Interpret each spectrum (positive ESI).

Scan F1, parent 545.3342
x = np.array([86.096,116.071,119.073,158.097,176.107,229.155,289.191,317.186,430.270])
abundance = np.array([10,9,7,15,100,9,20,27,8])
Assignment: C29H45N4O6+; most likely C29H44N4O6 as [M+H]+. No structure assigned. Estimated probability 0.77. RT = 4.9 min.
Peak formulas, by exact mass: 86.096: C5H12N+; 116.071: C5H10NO2+; 158.097: C11H12N+; 176.107: C11H14NO+; 229.155: C11H21N2O3+; 289.191: C17H25N2O2+; 317.186: C18H25N2O3+; 430.270: C24H36N3O4+

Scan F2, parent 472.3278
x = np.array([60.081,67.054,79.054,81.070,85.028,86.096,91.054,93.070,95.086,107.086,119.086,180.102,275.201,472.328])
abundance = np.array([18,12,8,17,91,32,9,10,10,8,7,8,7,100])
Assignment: A weak lead: CAR 18:2;O3, C25H45NO7, [M+H]+. Estimated probability 0.64. RT = 5.0 min.
Peak formulas, by exact mass: 60.081: C3H10N+; 67.054: C5H7+; 79.054: C6H7+; 81.070: C6H9+; 85.028: C4H5O2+; 86.096: C5H12N+; 91.054: C7H7+; 93.070: C7H9+; 95.086: C7H11+; 107.086: C8H11+; 119.086: C9H11+; 180.102: C10H14NO2+; 472.328: C25H46NO7+ (precursor)

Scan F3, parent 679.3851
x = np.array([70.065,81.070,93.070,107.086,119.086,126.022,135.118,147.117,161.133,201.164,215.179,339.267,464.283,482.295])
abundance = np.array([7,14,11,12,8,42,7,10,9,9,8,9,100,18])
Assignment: C32H59N2O11S+; most likely C32H55NO11S as [M+NH4]+. No structure assigned. Class: Steroids and steroid derivatives. Estimated probability 0.97. RT = 5.0 min.
Candidates for C32H55NO11S [M+NH4]+, with the chance of each: CC(CCC(=O)NCCS(=O)(=O)O)C1CCC2C3C(O)CC4CC(OC5OC(CO)C(O)C(O)C5O)CCC4(C)C3CCC12C (in silico) 0.09; CC(CCC(=O)NCCS(=O)(=O)O)C1CCC2C3C(OC4OC(CO)C(O)C(O)C4O)CC4CC(O)CCC4(C)C3CCC12C (in silico) 0.03; something else 0.88
Peak formulas, by exact mass: 70.065: C4H8N+; 81.070: C6H9+; 93.070: C7H9+; 107.086: C8H11+; 119.086: C9H11+; 126.022: C2H8NO3S+; 135.118: C10H15+; 147.117: C11H15+; 161.133: C12H17+; 201.164: C15H21+; 215.179: C16H23+; 339.267: C24H35O+

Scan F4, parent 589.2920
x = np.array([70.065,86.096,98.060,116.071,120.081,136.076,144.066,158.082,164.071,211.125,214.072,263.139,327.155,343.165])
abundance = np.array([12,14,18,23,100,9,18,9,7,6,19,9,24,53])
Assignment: Ranked ion formulas (unconfirmed): C34H41N2O7+ (score 0.20, explains 94%). Fragments with one fitting formula: 158.082 C7H12NO3+, 144.066 C6H10NO3+, 136.076 C8H10NO+, 120.081 C8H10N+, 116.071 C5H10NO2+, 98.060 C5H8NO+, 86.096 C5H12N+, 70.065 C4H8N+. Often a marker: 120.081 (phenylalanine immonium); isomers are possible. RT = 5.0 min

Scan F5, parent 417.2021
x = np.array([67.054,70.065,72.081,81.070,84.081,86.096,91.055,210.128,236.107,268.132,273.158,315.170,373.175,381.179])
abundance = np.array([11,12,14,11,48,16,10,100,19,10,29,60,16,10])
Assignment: Ion formula probably C22H29N2O6+. Estimated probability 0.75. RT = 5.0 min.
Peak formulas, by exact mass: 67.054: C5H7+; 70.065: C4H8N+; 72.081: C4H10N+; 81.070: C6H9+; 84.081: C5H10N+; 86.096: C5H12N+; 91.055: C7H7+; 210.128: C15H16N+; 236.107: C16H14NO+; 268.132: C17H18NO2+; 315.170: C18H23N2O3+; 373.175: C20H25N2O5+

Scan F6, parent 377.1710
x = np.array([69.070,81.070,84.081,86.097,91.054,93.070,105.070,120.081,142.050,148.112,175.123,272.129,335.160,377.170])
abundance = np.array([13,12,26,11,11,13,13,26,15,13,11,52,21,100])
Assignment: Ranked ion formulas (unconfirmed): C19H25N2O6+ (score 0.71, explains 100%). If right, neutral C19H24N2O6, [M+H]+. If C19H25N2O6+: peaks explained: 335.160 C17H23N2O5+, 272.129 C16H18NO3+, 175.123 C11H15N2+, 148.112 C10H14N+, 142.050 C6H8NO3+, 120.081 C8H10N+, 105.070 C8H9+, 93.070 C7H9+, 91.054 C7H7+, 86.097 C5H12N+, 84.081 C5H10N+, 81.070 C6H9+, 69.070 C5H9+. Losses from the precursor: C2H2O to 335.160. RT = 5.0 min

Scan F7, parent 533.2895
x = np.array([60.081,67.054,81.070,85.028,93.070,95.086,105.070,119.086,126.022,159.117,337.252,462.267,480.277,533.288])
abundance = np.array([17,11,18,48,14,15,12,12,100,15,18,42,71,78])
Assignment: Fragments with one fitting formula: 159.117 C12H15+, 119.086 C9H11+, 105.070 C8H9+, 95.086 C7H11+, 93.070 C7H9+, 85.028 C4H5O2+, 81.070 C6H9+, 67.054 C5H7+, 60.081 C3H10N+. Often a marker: 85.028 (the acylcarnitine marker); isomers are possible. RT = 5.0 min

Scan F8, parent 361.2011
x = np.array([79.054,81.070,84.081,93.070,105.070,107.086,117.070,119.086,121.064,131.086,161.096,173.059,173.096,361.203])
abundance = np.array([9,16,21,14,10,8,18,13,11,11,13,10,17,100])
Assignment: Fragments with one fitting formula: 131.086 C10H11+, 119.086 C9H11+, 117.070 C9H9+, 107.086 C8H11+, 105.070 C8H9+, 93.070 C7H9+, 84.081 C5H10N+, 81.070 C6H9+, 79.054 C6H7+. Often a marker: 84.081 (lysine or pipecolate immonium); isomers are possible. RT = 5.1 min

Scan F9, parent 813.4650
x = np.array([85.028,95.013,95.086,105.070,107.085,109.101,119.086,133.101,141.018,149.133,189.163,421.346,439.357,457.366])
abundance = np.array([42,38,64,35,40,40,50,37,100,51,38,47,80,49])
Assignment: Fragments with one fitting formula: 149.133 C11H17+, 141.018 C6H5O4+, 133.101 C10H13+, 119.086 C9H11+, 109.101 C8H13+, 107.085 C8H11+, 105.070 C8H9+, 95.086 C7H11+, 95.013 C5H3O2+, 85.028 C4H5O2+. RT = 5.1 min

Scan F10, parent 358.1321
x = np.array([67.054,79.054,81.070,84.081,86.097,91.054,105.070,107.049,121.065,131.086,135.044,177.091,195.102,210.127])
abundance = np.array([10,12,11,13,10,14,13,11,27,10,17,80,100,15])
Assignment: Ion formula probably C16H24NO6S+. Estimated probability 0.59. RT = 5.2 min.
Peak formulas, by exact mass: 67.054: C5H7+; 79.054: C6H7+; 81.070: C6H9+; 84.081: C5H10N+; 86.097: C5H12N+; 91.054: C7H7+; 105.070: C8H9+; 107.049: C7H7O+; 121.065: C8H9O+; 131.086: C10H11+; 135.044: C8H7O2+; 177.091: C11H13O2+; 195.102: C11H15O3+; 210.127: C15H16N+

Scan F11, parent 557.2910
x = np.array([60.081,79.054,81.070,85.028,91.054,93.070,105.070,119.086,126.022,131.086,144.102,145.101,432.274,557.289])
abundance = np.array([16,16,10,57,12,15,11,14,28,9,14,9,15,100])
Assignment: Ion formula probably C27H45N2O8S+. Estimated probability 0.69. RT = 5.2 min.
Candidates for C27H44N2O8S [M+H]+, with the chance of each: C[N+](C)(C)CC(CC(=O)[O-])OC(=O)CCCCC=CCC=CCC=CCC=CCC(=O)NCCS(=O)(=O)O (in silico) 0.12; something else 0.88
Peak formulas, by exact mass: 60.081: C3H10N+; 79.054: C6H7+; 81.070: C6H9+; 85.028: C4H5O2+; 91.054: C7H7+; 93.070: C7H9+; 105.070: C8H9+; 119.086: C9H11+; 126.022: C2H8NO3S+; 131.086: C10H11+; 144.102: C7H14NO2+; 145.101: C11H13+; 432.274: C25H38NO5+; 557.289: C27H45N2O8S+ (precursor)

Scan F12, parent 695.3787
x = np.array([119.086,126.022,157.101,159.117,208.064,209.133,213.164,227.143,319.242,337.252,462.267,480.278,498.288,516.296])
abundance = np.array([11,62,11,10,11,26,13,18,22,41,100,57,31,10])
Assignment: The ion is C32H59N2O12S+. Class: Steroids and steroid derivatives. Estimated probability 0.92. RT = 5.2 min.
Peak formulas, by exact mass: 119.086: C9H11+; 126.022: C2H8NO3S+; 157.101: C12H13+; 159.117: C12H15+; 208.064: C7H14NO4S+; 213.164: C16H21+; 227.143: C16H19O+; 498.288: C26H44NO6S+; 516.296: C29H42NO7+

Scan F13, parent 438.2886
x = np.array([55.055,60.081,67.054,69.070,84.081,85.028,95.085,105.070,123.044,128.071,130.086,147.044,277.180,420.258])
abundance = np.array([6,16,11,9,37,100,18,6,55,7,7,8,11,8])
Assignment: Ranked ion formulas (unconfirmed): C21H44NO6S+ (score 0.50, explains 85%). Fragments with one fitting formula: 130.086 C6H12NO2+, 128.071 C6H10NO2+, 123.044 C7H7O2+, 105.070 C8H9+, 95.085 C7H11+, 85.028 C4H5O2+, 84.081 C5H10N+, 69.070 C5H9+, 67.054 C5H7+, 60.081 C3H10N+, 55.055 C4H7+. Often a marker: 85.028 (the acylcarnitine marker), 84.081 (lysine or pipecolate immonium); isomers are possible. RT = 5.2 min

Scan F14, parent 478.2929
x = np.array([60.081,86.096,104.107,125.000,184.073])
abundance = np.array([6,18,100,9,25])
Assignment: C23H45NO7P+; most likely C23H44NO7P as [M+H]+. No structure assigned. Class: Glycerophospholipids. Estimated probability 0.85. RT = 5.2 min.
Peak formulas, by exact mass: 60.081: C3H10N+; 86.096: C5H12N+; 104.107: C5H14NO+; 125.000: C2H6O4P+; 184.073: C5H15NO4P+

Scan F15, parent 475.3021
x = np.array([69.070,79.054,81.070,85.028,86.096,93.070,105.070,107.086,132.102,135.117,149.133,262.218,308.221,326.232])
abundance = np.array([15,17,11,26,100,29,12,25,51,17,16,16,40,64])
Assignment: C23H43N2O8+; most likely C23H39NO8 as [M+NH4]+. No structure assigned. Class: Carboxylic acids and derivatives. Estimated probability 0.90. RT = 5.3 min.
Candidates for C23H39NO8 [M+NH4]+, with the chance of each: CCC=CCC1C(CC(=O)NC(C(=O)O)C(C)CC)CCC1OC1OCC(O)C(O)C1O (in silico) 0.10; something else 0.90
Peak formulas, by exact mass: 69.070: C5H9+; 79.054: C6H7+; 81.070: C6H9+; 85.028: C4H5O2+; 86.096: C5H12N+; 93.070: C7H9+; 105.070: C8H9+; 107.086: C8H11+; 132.102: C6H14NO2+; 135.117: C10H15+; 149.133: C11H17+; 308.221: C18H30NO3+; 326.232: C18H32NO4+

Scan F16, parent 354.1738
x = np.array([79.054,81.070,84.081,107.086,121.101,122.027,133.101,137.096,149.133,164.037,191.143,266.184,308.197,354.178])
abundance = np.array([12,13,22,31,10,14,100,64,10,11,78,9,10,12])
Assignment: C18H28NO4S+; most likely C18H27NO4S as [M+H]+. No structure assigned. Estimated probability 0.83. RT = 5.4 min.
Peak formulas, by exact mass: 79.054: C6H7+; 81.070: C6H9+; 84.081: C5H10N+; 107.086: C8H11+; 121.101: C9H13+; 122.027: C3H8NO2S+; 133.101: C10H13+; 137.096: C9H13O+; 149.133: C11H17+; 164.037: C5H10NO3S+; 191.143: C13H19O+

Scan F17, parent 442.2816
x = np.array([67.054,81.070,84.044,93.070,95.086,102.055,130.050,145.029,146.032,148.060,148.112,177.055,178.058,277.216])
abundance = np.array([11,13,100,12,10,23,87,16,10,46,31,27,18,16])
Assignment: C23H40NO7+; most likely C23H39NO7 as [M+H]+. No structure assigned. Class: Carboxylic acids and derivatives. Estimated probability 0.72. RT = 5.4 min.
Peak formulas, by exact mass: 67.054: C5H7+; 81.070: C6H9+; 84.044: C4H6NO+; 93.070: C7H9+; 95.086: C7H11+; 102.055: C4H8NO2+; 130.050: C5H8NO3+; 145.029: C9H5O2+; 148.060: C5H10NO4+; 148.112: C10H14N+; 177.055: C10H9O3+; 277.216: C18H29O2+

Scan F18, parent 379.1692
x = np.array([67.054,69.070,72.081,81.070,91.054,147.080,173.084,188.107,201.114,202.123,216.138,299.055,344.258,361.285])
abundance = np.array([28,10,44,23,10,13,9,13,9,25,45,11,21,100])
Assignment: Fragments with one fitting formula: 91.054 C7H7+, 81.070 C6H9+, 72.081 C4H10N+, 69.070 C5H9+, 67.054 C5H7+. RT = 5.5 min

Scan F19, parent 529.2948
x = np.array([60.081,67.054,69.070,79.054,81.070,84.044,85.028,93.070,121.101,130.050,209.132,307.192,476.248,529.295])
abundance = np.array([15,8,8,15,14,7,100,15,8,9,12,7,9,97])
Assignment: C26H45N2O7S+; most likely C26H41NO7S as [M+NH4]+. No structure assigned. Class: Steroids and steroid derivatives. A better scan would help confirm this. Estimated probability 0.81. RT = 5.5 min.
Peak formulas, by exact mass: 60.081: C3H10N+; 67.054: C5H7+; 69.070: C5H9+; 79.054: C6H7+; 81.070: C6H9+; 84.044: C4H6NO+; 85.028: C4H5O2+; 93.070: C7H9+; 121.101: C9H13+; 130.050: C5H8NO3+; 476.248: C26H38NO5S+; 529.295: C26H45N2O7S+ (precursor)

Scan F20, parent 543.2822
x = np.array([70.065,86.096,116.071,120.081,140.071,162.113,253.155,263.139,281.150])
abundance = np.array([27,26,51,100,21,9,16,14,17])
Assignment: Ranked ion formulas (unconfirmed): C28H39N4O7+ (score 0.23, explains 100%). Fragments with one fitting formula: 162.113 C7H16NO3+, 140.071 C7H10NO2+, 120.081 C8H10N+, 116.071 C5H10NO2+, 86.096 C5H12N+, 70.065 C4H8N+. Often a marker: 120.081 (phenylalanine immonium), 86.096 (leucine or isoleucine immonium), 70.065 (proline immonium); isomers are possible. RT = 5.5 min

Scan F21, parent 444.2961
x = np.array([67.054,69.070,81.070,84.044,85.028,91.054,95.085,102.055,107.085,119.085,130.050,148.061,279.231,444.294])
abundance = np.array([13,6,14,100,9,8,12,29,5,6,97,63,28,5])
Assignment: [M+H]+ of C23H41NO7; a weak lead is 2-(17-carboxyheptadecanoylamino)pentanedioic acid, O=C(O)CCCCCCCCCCCCCCCCC(=O)NC(CCC(=O)O)C(=O)O or something close to it. Class: Carboxylic acids and derivatives. Estimated probability 0.52. RT = 5.6 min.
Candidates for C23H41NO7 [M+H]+, with the chance of each: 2-(17-carboxyheptadecanoylamino)pentanedioic acid, O=C(O)CCCCCCCCCCCCCCCCC(=O)NC(CCC(=O)O)C(=O)O 0.17; O=C(O)CCC(NC(=O)CCCCCCCC1OC1CCCCCCCCO)C(=O)O (in silico) 0.05; CCCCCCC(O)CC1OC1CCCCCCCC(=O)NC(CCC(=O)O)C(=O)O (in silico) 0.04; something else 0.74
Peak formulas, by exact mass: 67.054: C5H7+; 69.070: C5H9+; 81.070: C6H9+; 84.044: C4H6NO+; 85.028: C4H5O2+; 91.054: C7H7+; 95.085: C7H11+; 102.055: C4H8NO2+; 107.085: C8H11+; 119.085: C9H11+; 130.050: C5H8NO3+; 148.061: C5H10NO4+; 279.231: C18H31O2+; 444.294: C23H42NO7+ (precursor)

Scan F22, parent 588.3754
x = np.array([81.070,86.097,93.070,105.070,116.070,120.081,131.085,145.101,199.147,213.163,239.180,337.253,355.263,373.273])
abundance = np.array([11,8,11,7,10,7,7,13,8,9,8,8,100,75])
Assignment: The ion is C30H54NO10+. Some main peaks are unassigned, so the spectrum may be mixed. RT = 5.6 min

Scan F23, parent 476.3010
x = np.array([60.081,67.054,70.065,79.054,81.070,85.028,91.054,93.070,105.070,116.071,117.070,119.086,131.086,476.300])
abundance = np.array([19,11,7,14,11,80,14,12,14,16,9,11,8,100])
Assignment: A weak lead: CAR 20:6;O2, C27H41NO6, [M+H]+. Estimated probability 0.69. RT = 5.6 min.
Peak formulas, by exact mass: 60.081: C3H10N+; 67.054: C5H7+; 70.065: C4H8N+; 79.054: C6H7+; 81.070: C6H9+; 85.028: C4H5O2+; 91.054: C7H7+; 93.070: C7H9+; 105.070: C8H9+; 116.071: C5H10NO2+; 117.070: C9H9+; 119.086: C9H11+; 131.086: C10H11+; 476.300: C27H42NO6+ (precursor)

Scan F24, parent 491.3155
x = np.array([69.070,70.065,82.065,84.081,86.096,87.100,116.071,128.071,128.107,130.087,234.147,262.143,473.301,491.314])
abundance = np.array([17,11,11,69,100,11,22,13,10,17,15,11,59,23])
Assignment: Fragments with one fitting formula: 130.087 C6H12NO2+, 128.107 C7H14NO+, 128.071 C6H10NO2+, 116.071 C5H10NO2+, 86.096 C5H12N+, 84.081 C5H10N+, 82.065 C5H8N+, 70.065 C4H8N+, 69.070 C5H9+. Often a marker: 86.096 (leucine or isoleucine immonium), 84.081 (lysine or pipecolate immonium); isomers are possible. RT = 5.7 min

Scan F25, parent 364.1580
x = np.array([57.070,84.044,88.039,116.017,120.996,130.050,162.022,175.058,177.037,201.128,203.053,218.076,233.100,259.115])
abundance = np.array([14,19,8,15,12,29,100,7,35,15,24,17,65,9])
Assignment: Ranked ion formulas (unconfirmed): C19H26NO4S+ (score 0.88, explains 100%). If right, neutral C19H25NO4S, [M+H]+. If C19H26NO4S+: assigned ions: 259.115 C16H19OS+, 233.100 C14H17OS+, 203.053 C12H11OS+, 201.128 C14H17O+, 177.037 C10H9OS+, 175.058 C11H11S+, 162.022 C5H8NO3S+, 130.050 C5H8NO3+, 120.996 C3H5O3S+, 116.017 C4H6NOS+, 88.039 C3H6NO2+, 84.044 C4H6NO+, 57.070 C4H9+. RT = 5.7 min

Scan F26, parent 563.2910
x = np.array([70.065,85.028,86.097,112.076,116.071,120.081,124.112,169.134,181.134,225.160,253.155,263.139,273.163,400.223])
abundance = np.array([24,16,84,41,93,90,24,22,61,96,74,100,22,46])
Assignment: C28H43N4O6S+; most likely C28H42N4O6S as [M+H]+. No structure assigned. Estimated probability 0.85. RT = 5.7 min.
Peak formulas, by exact mass: 70.065: C4H8N+; 85.028: C4H5O2+; 86.097: C5H12N+; 112.076: C6H10NO+; 116.071: C5H10NO2+; 120.081: C8H10N+; 124.112: C8H14N+; 169.134: C9H17N2O+; 181.134: C10H17N2O+; 225.160: C12H21N2O2+; 253.155: C13H21N2O3+; 263.139: C14H19N2O3+; 400.223: C22H30N3O4+

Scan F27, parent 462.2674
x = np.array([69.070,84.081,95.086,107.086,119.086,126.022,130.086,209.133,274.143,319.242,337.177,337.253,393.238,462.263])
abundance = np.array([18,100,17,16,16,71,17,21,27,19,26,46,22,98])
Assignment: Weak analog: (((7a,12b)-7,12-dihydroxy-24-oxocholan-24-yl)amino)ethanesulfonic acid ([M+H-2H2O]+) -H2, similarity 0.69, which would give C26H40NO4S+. Ranked ion formulas (unconfirmed): C26H40NO4S+ (score 0.63, explains 86%). If C26H40NO4S+: fragments: 337.253 C24H33O+, 319.242 C24H31+, 274.143 C16H20NO3+, 209.133 C16H17+, 130.086 C6H12NO2+, 126.022 C2H8NO3S+, 119.086 C9H11+, 107.086 C8H11+, 95.086 C7H11+, 84.081 C5H10N+, 69.070 C5H9+. RT = 5.7 min

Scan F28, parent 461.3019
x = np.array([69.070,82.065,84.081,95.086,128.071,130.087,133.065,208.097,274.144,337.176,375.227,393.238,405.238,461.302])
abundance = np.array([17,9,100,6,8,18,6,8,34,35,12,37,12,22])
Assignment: C26H41N2O5+; most likely C26H40N2O5 as [M+H]+. No structure assigned. Estimated probability 0.87. RT = 5.7 min.
Peak formulas, by exact mass: 69.070: C5H9+; 82.065: C5H8N+; 84.081: C5H10N+; 95.086: C7H11+; 128.071: C6H10NO2+; 130.087: C6H12NO2+; 133.065: C9H9O+; 208.097: C11H14NO3+; 274.144: C16H20NO3+; 337.176: C17H25N2O5+; 375.227: C21H31N2O4+; 393.238: C21H33N2O5+; 405.238: C22H33N2O5+; 461.302: C26H41N2O5+ (precursor)

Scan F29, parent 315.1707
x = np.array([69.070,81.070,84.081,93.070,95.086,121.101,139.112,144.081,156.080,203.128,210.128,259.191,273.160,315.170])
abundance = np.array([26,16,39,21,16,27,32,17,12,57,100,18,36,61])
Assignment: Ion formula probably C18H23N2O3+. Estimated probability 0.68. RT = 5.7 min.
Peak formulas, by exact mass: 69.070: C5H9+; 81.070: C6H9+; 84.081: C5H10N+; 93.070: C7H9+; 95.086: C7H11+; 121.101: C9H13+; 139.112: C9H15O+; 144.081: C10H10N+; 156.080: C11H10N+; 210.128: C15H16N+; 273.160: C16H21N2O2+; 315.170: C18H23N2O3+ (precursor)

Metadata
Organism: Mus musculus
Mass spectrometer: Q Exactive
Strain: C57BL/6J
Material: feces
Method: Q Exactive
Project: Hyperglycemic Gut Antibiotic Resilience
Repository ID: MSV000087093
